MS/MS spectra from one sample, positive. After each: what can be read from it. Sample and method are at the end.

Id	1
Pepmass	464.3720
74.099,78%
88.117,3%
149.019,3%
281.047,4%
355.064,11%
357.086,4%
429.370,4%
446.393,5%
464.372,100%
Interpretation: Best ion formula, uncertain: C28H50NO4+. A better scan would help confirm this. Elutes at 4.1 min.

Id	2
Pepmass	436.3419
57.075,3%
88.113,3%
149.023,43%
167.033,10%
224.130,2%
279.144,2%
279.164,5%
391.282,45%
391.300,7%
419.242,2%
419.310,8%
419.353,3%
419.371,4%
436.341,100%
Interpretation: Best ion formula, uncertain: C26H46NO4+. A better scan would help confirm this. Elutes at 4.1 min.

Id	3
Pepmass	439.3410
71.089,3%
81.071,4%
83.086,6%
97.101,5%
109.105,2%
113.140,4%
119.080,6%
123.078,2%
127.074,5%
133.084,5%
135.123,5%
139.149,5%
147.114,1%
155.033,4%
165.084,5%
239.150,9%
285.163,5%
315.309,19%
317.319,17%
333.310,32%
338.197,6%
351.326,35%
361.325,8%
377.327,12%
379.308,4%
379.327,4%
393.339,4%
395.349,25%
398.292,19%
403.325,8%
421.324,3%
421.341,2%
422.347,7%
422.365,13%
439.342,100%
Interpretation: Best ion formula, uncertain: C26H47O5+. Elutes at 4.0 min.

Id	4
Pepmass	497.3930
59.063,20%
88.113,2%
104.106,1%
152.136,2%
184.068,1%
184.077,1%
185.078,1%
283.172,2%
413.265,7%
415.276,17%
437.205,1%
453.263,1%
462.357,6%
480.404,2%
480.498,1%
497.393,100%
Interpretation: Composition C28H53N2O5+; not identified further. This ion alone may not settle the call. Elutes at 4.0 min.

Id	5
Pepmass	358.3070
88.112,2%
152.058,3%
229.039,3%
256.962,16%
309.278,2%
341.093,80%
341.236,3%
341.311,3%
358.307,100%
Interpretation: Composition C22H41NNaO+; not identified further. This ion alone may not settle the call. Elutes at 3.9 min.

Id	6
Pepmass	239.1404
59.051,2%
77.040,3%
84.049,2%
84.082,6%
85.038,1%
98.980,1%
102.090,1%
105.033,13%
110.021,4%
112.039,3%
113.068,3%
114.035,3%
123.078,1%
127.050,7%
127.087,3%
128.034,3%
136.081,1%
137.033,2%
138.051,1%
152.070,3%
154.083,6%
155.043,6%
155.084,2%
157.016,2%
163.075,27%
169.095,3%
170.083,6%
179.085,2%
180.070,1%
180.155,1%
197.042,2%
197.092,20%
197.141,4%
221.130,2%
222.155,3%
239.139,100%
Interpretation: By mass alone: 128.034 C5H6NO3+, 127.087 C6H11N2O+, 127.050 C5H7N2O2+, 112.039 C5H6NO2+. Elutes at 3.9 min.

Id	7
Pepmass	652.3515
361.102,4%
467.138,5% = C22H29O7P2+
523.195,8%
579.262,14% = C30H45O7P2+
616.182,6%
634.178,4%
635.323,100% = C34H53O7P2+
Interpretation: Best ion formula, uncertain: C34H56NO7P2+. Confidence 0.57. Elutes at 3.7 min.

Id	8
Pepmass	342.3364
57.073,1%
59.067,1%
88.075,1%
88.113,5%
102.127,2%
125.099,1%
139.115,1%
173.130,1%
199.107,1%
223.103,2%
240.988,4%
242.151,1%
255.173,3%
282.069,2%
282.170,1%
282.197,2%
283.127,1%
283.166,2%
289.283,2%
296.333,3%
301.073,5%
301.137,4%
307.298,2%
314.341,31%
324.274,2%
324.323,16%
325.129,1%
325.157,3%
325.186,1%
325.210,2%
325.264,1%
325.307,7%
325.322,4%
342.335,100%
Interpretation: Best ion formula, uncertain: C21H44NO2+. Elutes at 3.9 min.

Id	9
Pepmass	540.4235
84.080,1%
88.112,1% = C5H14N+
102.093,1%
123.116,3% = C9H15+
202.106,1%
241.141,1%
283.262,6% = C18H35O2+
284.184,2% = C15H26NO4+
284.294,1% = C18H38NO+
285.184,1% = C19H25O2+
300.287,1%
335.236,1%
340.322,22% = C21H42NO2+
366.327,1%
372.976,1%
477.395,1% = C30H53O4+
485.277,1%
487.428,1%
487.445,1%
505.388,2% = C31H53O5+
505.455,2%
523.405,4%
523.430,1%
540.423,100% = C31H58NO6+ precursor
Interpretation: Best ion formula, uncertain: C31H58NO6+. Confidence 0.58. Elutes at 3.8 min.

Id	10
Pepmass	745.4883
163.111,5% = C11H15O+
219.174,100% = C15H23O+
672.400,3%
728.458,17%
745.489,100% = C44H65N4O6+ precursor
Interpretation: [M+NH4]+ of C44H61N3O6; best candidate, uncertain: CC(C)(C)c1cc(Cn2c(=O)n(Cc3cc(C(C)(C)C)c(O)c(C(C)(C)C)c3)c(=O)n(Cc3cc(C(C)(C)C)c(O)c(C(C)(C)C)c3)c2=O)ccc1O. Class: Benzene and substituted derivatives. Confidence 0.67. Elutes at 4.1 min.
Candidates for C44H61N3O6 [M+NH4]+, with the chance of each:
  CC(C)(C)c1cc(Cn2c(=O)n(Cc3cc(C(C)(C)C)c(O)c(C(C)(C)C)c3)c(=O)n(Cc3cc(C(C)(C)C)c(O)c(C(C)(C)C)c3)c2=O)ccc1O (0.67)
  other (0.33)

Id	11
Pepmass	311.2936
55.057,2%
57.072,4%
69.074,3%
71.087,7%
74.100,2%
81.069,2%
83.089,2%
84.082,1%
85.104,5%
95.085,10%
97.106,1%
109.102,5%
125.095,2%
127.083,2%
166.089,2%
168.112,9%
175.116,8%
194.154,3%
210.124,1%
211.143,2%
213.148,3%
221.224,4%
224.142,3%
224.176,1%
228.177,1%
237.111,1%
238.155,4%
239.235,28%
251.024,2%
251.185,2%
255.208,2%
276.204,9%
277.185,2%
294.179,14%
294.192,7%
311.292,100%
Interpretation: Best ion formula, uncertain: C20H39O2+. Elutes at 3.9 min.

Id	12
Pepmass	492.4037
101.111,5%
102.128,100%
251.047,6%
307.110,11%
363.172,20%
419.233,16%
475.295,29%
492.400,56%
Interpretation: Ranked ion formulas (unconfirmed): C30H54NO4+ 0.11. By mass alone: 102.128 C6H16N+. Elutes at 4.1 min.

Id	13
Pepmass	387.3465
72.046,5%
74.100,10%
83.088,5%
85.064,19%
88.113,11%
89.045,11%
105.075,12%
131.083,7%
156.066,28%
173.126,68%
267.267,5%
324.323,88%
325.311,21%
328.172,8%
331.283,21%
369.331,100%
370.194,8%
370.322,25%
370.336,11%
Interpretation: Composition C23H47O4+; not identified further. A better scan would help confirm this. Elutes at 4.0 min.

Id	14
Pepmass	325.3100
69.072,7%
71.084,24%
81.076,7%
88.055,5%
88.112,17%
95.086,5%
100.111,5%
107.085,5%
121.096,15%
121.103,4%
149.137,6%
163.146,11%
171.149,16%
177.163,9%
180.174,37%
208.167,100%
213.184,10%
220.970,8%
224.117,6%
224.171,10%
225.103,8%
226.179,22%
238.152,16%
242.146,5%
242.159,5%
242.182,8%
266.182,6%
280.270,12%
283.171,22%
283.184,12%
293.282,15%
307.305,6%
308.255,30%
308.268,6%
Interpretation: By mass alone: 121.096 C4H13N2O2+, 107.085 C8H11+, 95.086 C7H11+, 88.112 C5H14N+. Elutes at 4.0 min.

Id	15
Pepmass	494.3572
84.081,1% = C5H10N+
88.115,1%
102.128,3% = C6H16N+
103.086,2%
103.133,1%
104.072,2%
104.129,1%
198.047,1%
283.252,1%
322.346,18% = C22H44N+
340.359,8% = C22H46NO+
365.177,1%
413.092,1%
420.238,1%
420.316,1%
420.333,1%
435.167,4%
451.310,3%
453.305,1%
459.375,3%
476.349,12% = C25H51NO5P+
477.200,1%
477.302,4%
477.393,2%
494.358,100% = C25H53NO6P+ precursor
Interpretation: A weak lead: LPE O-20:1, C25H52NO6P, [M+H]+. A better scan would help confirm this. Confidence 0.60. Elutes at 3.9 min.

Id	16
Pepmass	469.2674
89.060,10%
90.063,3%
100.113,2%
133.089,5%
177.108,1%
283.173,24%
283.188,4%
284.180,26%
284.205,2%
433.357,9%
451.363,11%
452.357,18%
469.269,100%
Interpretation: By mass alone: 100.113 C6H14N+, 89.060 C4H9O2+. Commonly read as 89.060 (polyethylene glycol unit), though other structures fit. Elutes at 3.7 min.

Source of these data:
Sample origin: Homo sapiens
Sample metadata: material: postmortem serum; clinical group: control (non-SIDS death); method: positive mode
Project: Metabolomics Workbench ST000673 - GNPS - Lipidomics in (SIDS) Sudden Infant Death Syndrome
